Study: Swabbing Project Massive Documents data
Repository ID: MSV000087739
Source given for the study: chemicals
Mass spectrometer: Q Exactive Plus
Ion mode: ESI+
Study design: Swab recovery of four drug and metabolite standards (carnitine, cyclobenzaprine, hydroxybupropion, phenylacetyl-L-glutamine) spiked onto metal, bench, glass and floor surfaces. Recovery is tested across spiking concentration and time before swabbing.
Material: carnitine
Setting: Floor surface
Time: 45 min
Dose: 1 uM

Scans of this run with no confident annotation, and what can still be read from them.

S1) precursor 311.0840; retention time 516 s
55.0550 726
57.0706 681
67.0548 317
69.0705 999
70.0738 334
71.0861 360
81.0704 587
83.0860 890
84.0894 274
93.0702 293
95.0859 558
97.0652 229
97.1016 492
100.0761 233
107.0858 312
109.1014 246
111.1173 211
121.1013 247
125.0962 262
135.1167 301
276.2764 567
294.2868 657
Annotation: By mass alone: 109.1014 C8H13+, 107.0858 C8H11+, 97.1016 C7H13+, 95.0859 C7H11+, 93.0702 C7H9+, 83.0860 C6H11+, 81.0704 C6H9+, 71.0861 C5H11+, 69.0705 C5H9+, 67.0548 C5H7+, 57.0706 C4H9+, 55.0550 C4H7+. No formula scored well. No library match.

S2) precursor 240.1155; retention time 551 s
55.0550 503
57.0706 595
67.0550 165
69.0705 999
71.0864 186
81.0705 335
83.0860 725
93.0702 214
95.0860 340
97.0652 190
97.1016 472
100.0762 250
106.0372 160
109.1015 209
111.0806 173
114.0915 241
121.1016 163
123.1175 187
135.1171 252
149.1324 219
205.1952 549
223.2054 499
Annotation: Tentative composition C13H19ClNO+. Confidence 0.53.
Annotated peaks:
m/z 55.0550 C4H7+
m/z 57.0706 C4H9+
m/z 67.0550 C5H7+
m/z 69.0705 C5H9+
m/z 71.0864 C5H11+
m/z 81.0705 C6H9+
m/z 83.0860 C6H11+
m/z 93.0702 C7H9+
m/z 95.0860 C7H11+
m/z 97.0652 C6H9O+
m/z 97.1016 C7H13+
m/z 100.0762 C5H10NO+
m/z 109.1015 C8H13+
m/z 111.0806 C7H11O+
m/z 114.0915 C6H12NO+
m/z 121.1016 C9H13+
m/z 123.1175 C9H15+
m/z 135.1171 C10H15+
m/z 149.1324 C11H17+

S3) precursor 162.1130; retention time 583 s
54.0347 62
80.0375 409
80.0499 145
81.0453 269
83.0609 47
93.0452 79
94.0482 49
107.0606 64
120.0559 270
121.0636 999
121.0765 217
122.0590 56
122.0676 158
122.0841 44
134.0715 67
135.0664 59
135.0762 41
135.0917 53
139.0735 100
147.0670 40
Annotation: Ion formula C7H16NO3+; adduct and structure open. This scan alone may not settle the call. Some main peaks are unassigned, so the spectrum may be mixed.

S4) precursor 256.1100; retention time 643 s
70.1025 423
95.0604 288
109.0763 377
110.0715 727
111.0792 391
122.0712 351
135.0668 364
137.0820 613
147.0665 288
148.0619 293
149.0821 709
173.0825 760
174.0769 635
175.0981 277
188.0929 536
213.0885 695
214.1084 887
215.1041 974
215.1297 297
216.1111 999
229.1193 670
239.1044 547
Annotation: Reads as magnesium adduct ion (MgC18H16+). Confidence 0.51.

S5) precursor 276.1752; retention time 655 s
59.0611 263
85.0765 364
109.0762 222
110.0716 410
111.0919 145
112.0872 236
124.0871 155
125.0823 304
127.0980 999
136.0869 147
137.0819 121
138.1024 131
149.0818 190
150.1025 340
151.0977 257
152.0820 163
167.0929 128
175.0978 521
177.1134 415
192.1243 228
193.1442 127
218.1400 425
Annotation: Ion formula C20H22N+; adduct and structure open. This scan alone may not settle the call. Some main peaks are unassigned, so the spectrum may be mixed.

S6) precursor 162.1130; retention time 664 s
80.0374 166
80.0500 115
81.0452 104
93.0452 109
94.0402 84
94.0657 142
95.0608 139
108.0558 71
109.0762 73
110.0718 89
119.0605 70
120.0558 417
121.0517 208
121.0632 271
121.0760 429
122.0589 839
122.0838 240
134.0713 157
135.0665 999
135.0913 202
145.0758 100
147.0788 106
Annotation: Ion formula C7H16NO3+; adduct and structure open. This scan alone may not settle the call.

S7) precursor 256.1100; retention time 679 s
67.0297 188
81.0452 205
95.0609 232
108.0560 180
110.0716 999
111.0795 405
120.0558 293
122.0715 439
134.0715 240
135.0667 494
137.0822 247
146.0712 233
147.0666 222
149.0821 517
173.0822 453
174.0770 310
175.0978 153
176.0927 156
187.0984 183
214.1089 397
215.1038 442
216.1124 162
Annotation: By mass alone: 95.0609 C5H7N2+, 81.0452 C4H5N2+, 67.0297 C3H3N2+. No formula scored well. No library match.

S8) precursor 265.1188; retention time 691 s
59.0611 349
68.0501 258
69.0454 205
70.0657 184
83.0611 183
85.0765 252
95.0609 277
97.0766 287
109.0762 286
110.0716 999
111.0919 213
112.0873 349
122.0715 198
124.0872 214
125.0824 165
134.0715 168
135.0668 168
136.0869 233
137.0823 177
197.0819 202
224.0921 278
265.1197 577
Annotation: C13H17N2O4+; most likely C13H16N2O4 as [M+H]+. No structure assigned. This scan alone may not settle the call. Confidence 0.71.
Annotated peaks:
m/z 59.0611 C2H7N2+
m/z 68.0501 C4H6N+
m/z 69.0454 C3H5N2+
m/z 70.0657 C4H8N+
m/z 83.0611 C4H7N2+
m/z 85.0765 C4H9N2+
m/z 95.0609 C5H7N2+
m/z 97.0766 C5H9N2+
m/z 109.0762 C6H9N2+
m/z 111.0919 C6H11N2+
m/z 197.0819 C10H13O4+
m/z 224.0921 C11H14NO4+
m/z 265.1197 C13H17N2O4+ precursor

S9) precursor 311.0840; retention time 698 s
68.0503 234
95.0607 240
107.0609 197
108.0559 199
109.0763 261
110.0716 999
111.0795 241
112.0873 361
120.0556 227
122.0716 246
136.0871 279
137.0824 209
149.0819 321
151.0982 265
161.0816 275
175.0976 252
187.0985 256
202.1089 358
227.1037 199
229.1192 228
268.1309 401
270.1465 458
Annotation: By mass alone: 109.0763 C6H9N2+, 95.0607 C5H7N2+, 68.0503 C4H6N+. No formula scored well. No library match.

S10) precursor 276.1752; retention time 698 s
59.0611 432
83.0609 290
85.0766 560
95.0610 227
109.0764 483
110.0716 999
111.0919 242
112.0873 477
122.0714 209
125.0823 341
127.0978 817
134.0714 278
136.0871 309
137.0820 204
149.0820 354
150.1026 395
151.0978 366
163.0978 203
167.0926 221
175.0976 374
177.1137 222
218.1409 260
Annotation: By mass alone: 111.0919 C6H11N2+, 85.0766 C4H9N2+, 83.0609 C4H7N2+, 59.0611 C2H7N2+. No formula scored well. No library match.

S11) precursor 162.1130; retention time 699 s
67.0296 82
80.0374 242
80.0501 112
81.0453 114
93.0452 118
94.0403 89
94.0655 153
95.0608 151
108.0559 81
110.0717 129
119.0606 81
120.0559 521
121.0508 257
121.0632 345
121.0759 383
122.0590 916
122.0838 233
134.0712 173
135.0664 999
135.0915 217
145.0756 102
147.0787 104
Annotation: Tentative composition C7H16NO3+. The call may need more than this one scan.

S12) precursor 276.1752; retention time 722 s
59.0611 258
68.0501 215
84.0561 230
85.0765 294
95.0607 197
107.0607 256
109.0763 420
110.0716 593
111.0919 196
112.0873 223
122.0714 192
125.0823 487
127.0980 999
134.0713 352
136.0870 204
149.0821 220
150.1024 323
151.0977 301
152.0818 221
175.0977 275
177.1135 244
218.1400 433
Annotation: By mass alone: 111.0919 C6H11N2+, 85.0765 C4H9N2+, 68.0501 C4H6N+, 59.0611 C2H7N2+. No formula scored well. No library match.

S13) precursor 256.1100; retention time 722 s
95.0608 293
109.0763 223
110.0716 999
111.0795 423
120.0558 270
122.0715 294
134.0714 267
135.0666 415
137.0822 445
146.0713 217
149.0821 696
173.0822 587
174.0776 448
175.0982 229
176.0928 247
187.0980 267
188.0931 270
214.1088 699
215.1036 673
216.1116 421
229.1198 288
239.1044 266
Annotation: Reads as magnesium adduct ion (MgC18H16+). Confidence 0.51.

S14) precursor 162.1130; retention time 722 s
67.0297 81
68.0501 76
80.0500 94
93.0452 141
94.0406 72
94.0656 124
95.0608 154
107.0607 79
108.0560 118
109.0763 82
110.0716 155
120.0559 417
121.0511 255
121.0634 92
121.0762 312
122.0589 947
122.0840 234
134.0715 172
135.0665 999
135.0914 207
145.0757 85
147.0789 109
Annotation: Ion formula C7H16NO3+; adduct and structure open. This scan alone may not settle the call.

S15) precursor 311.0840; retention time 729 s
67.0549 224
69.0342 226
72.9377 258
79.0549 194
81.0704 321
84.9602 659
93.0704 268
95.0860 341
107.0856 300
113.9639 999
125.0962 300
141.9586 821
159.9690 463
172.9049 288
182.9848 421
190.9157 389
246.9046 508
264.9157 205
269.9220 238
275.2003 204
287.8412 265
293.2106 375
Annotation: By mass alone: 107.0856 C8H11+, 95.0860 C7H11+, 93.0704 C7H9+, 81.0704 C6H9+, 79.0549 C6H7+, 69.0342 C4H5O+, 67.0549 C5H7+. No formula scored well. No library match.

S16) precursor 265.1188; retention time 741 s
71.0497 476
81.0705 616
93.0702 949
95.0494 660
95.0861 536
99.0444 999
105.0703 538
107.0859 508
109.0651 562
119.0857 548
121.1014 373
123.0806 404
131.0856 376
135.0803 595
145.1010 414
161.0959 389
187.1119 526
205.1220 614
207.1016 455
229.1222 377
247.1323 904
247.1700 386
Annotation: Tentative composition C13H17N2O4+. This scan alone may not settle the call. Confidence 0.83.
Annotated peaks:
m/z 71.0497 C4H7O+
m/z 81.0705 C6H9+
m/z 93.0702 C7H9+
m/z 95.0494 C6H7O+
m/z 95.0861 C7H11+
m/z 99.0444 C5H7O2+
m/z 105.0703 C8H9+
m/z 107.0859 C8H11+
m/z 109.0651 C7H9O+
m/z 119.0857 C9H11+
m/z 121.1014 C9H13+
m/z 123.0806 C8H11O+
m/z 131.0856 C10H11+
m/z 135.0803 C9H11O+
m/z 145.1010 C11H13+
m/z 161.0959 C11H13O+
m/z 207.1016 C12H15O3+
Ranked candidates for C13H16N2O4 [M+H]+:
Phenylacetylglutamine, NC(=O)CCC(NC(=O)Cc1ccccc1)C(=O)O: 0.17
not listed: 0.83
